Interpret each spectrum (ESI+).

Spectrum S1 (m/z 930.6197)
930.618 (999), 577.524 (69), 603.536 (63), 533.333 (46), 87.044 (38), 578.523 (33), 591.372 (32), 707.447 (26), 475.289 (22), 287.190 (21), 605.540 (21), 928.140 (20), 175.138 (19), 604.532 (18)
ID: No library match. No formula scored well. Small ions: 87.044 C4H7O2+. RT 678 s.

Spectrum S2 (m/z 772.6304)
592.566 (999, C38H74NO3+ (C6H12O6 lost)), 593.570 (464), 610.576 (385, C38H76NO4+ (C6H10O5 lost)), 282.279 (195, C18H36NO+), 611.581 (152), 328.320 (114, C20H42NO2+), 264.271 (102), 594.573 (95), 574.558 (53, C38H72NO2+ (C6H14O7 lost)), 247.243 (45, C18H31+), 283.283 (43), 575.562 (32), 612.580 (30)
ID: Ion C44H86NO9+, likely [M+H]+ of C44H85NO9; structure open. Likely class: Sphingolipids. RT 675 s.

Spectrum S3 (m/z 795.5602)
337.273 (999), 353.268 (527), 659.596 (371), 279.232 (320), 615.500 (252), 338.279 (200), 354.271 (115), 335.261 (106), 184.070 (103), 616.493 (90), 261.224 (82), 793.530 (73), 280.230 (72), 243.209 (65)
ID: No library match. No formula scored well. RT 605 s.

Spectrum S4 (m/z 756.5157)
306.280 (999, C20H36NO+), 184.073 (512, C5H15NO4P+), 322.274 (285, C20H36NO2+), 307.283 (195), 304.262 (143), 337.270 (85), 433.241 (81), 323.277 (72), 756.510 (42, precursor), 337.106 (36), 308.288 (36), 434.234 (32), 305.263 (31)
ID: Best ion formula, uncertain: C41H75NO9P+. RT 607 s.
Possible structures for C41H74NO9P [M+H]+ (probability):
  CCCCCC=CCC=CCCCCCCCC(=O)NCCOP(=O)(O)OCC(COC(C)=O)OC(=O)CCCCC=CCCCCCCCCC: 0.13
  CCCCCC=CCC=CCCCCCCCC(=O)NCCOP(=O)(O)OCC(COC(=O)CCCCC=CCCCCCCCCC)OC(C)=O: 0.07
  CCCCC=CCCCCCCCC(=O)OC(COC(=O)CCC)COP(=O)(O)OCCNC(=O)CCCCCCCC=CCC=CCCCCC: 0.07
  CCCCC=CCCCCCCCC(=O)OCC(COP(=O)(O)OCCNC(=O)CCCCCCCC=CCC=CCCCCC)OC(=O)CCC: 0.03
  not listed: 0.70

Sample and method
Source given for the study: food metagenome
Acquired on: maXis
Material: uncooked quinoa
Dataset: GFOP - subsets - Qemistree
Repository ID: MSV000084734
